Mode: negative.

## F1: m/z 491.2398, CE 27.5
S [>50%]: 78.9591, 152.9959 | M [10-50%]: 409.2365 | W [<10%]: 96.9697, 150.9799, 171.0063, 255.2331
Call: Ranked ion formulas (unconfirmed): C23H40O9P- 0.41.

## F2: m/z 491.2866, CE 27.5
S [>50%]: 311.2231 [C18H31O4-] | M [10-50%]: 78.9590, 152.9960 | W [<10%]: 59.0139 [C2H3O2-], 71.0138, 89.0243, 167.1441, 183.1390, 195.1393 [C12H19O2-], 293.2126 [C18H29O3-], 312.2265, 409.1885, 431.2192
Call: Best ion formula, uncertain: C24H43O10-. (p = 0.76).

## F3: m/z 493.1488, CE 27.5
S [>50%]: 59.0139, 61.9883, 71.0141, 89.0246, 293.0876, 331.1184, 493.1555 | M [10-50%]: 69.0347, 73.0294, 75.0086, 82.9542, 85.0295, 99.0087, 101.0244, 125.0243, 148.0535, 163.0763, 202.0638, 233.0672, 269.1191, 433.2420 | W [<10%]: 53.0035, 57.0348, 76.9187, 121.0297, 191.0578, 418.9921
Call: By mass alone: 125.0243 C6H5O3-, 101.0244 C4H5O3-, 99.0087 C4H3O3-, 89.0246 C3H5O3-, 85.0295 C4H5O2-, 75.0086 C2H3O3-, 73.0294 C3H5O2-, 71.0141 C3H3O2-, 69.0347 C4H5O-, 59.0139 C2H3O2-, 57.0348 C3H5O-. Often a marker: 89.0246 (lactate); isomers are possible.

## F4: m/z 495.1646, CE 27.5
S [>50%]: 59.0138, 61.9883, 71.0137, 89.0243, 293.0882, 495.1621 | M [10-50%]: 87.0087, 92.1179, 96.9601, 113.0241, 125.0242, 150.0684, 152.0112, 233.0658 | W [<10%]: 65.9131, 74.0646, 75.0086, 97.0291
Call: By mass alone: 125.0242 C6H5O3-, 113.0241 C5H5O3-, 97.0291 C5H5O2-, 89.0243 C3H5O3-, 87.0087 C3H3O3-, 75.0086 C2H3O3-, 71.0137 C3H3O2-, 59.0138 C2H3O2-. Often a marker: 89.0243 (lactate); isomers are possible. Ranked ion formulas (unconfirmed): C19H31N2O11S- 0.10.

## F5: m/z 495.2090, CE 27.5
S [>50%]: 59.0139 [C2H3O2-], 71.0138 [C3H3O2-], 89.0244 [C3H5O3-], 149.0455 [C5H9O5-] | M [10-50%]: 61.9883, 73.0294 [C3H5O2-], 85.0294 [C4H5O2-], 97.0294 [C5H5O2-], 99.0088 [C4H3O3-], 101.0244 [C4H5O3-], 113.0244 [C5H5O3-], 125.0242 [C6H5O3-], 131.0350 [C5H7O4-], 137.0244 [C7H5O3-], 191.0557 [C7H11O6-], 293.0880 [C11H17O9-], 333.0984, 435.1873 [C19H31O11-] | W [<10%]: 69.0345 [C4H5O-], 75.0087 [C2H3O3-], 83.0138 [C4H3O2-], 88.9880, 123.0815 [C8H11O-], 127.0768 [C7H11O2-], 141.0918 [C8H13O2-], 143.0349 [C6H7O4-], 161.0456 [C6H9O5-], 165.0195 [C8H5O4-], 171.0661, 221.0669 [C8H13O7-], 233.0669 [C9H13O7-], 235.0613 [C12H11O5-], 251.0771 [C9H15O8-], 311.0983 [C11H19O10-], 315.0878, 357.0983
Call: Best ion formula, uncertain: C21H35O13-. (p = 0.84).

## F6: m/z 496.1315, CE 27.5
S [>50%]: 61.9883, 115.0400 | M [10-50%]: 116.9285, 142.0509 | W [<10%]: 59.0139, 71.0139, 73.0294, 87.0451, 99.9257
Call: Ranked ion formulas (unconfirmed): C18H26NO15- 0.56; C29H23NO5P- 0.20. Under C18H26NO15-: peaks explained: 142.0509 C6H8NO3-, 115.0400 C5H7O3-.

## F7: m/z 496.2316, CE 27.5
S [>50%]: 152.9959 [C3H6O5P-] | M [10-50%]: 78.9590 [O3P-], 433.2365 | W [<10%]: 61.9884, 96.9695 [H2O4P-], 150.9802, 171.0066, 279.2322
Call: Ion C21H39NO10P-, likely [M-H]- of C21H40NO10P; structure open. (p = 0.76).

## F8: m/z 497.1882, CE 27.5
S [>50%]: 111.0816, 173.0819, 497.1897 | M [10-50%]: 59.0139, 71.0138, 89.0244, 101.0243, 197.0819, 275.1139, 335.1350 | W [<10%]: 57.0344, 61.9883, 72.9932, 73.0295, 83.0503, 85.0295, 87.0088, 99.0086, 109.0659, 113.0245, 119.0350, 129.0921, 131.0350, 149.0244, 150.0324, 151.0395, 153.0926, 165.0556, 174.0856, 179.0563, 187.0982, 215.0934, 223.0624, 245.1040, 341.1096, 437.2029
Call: Neutral losses: C6H10O5 to 335.1350, C12H20O10 to 173.0819. Ranked ion formulas (unconfirmed): C20H33O14- 0.86; C21H29N4O10- 0.11. Top candidate: [M+HCOO]- of C19H32O12. Under C20H33O14-: fragment formulas: 341.1096 C12H21O11-, 335.1350 C14H23O9-, 275.1139 C12H19O7-, 197.0819 C10H13O4-, 187.0982 C9H15O4-, 173.0819 C8H13O4-, 165.0556 C9H9O3-, 153.0926 C9H13O2-, 129.0921 C7H13O2-, 119.0350 C4H7O4-, 113.0245 C5H5O3-, 111.0816 C7H11O-, 101.0243 C4H5O3-, 89.0244 C3H5O3-, 85.0295 C4H5O2-, 83.0503 C5H7O-, 73.0295 C3H5O2-, 71.0138 C3H3O2-, 59.0139 C2H3O2-, 57.0344 C3H5O-.

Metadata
Study organism: Manihot esculenta
Instrument: Q Exactive
Project: Reference metabolome of Manihot esculenta, several tissues, redundant spectra removed
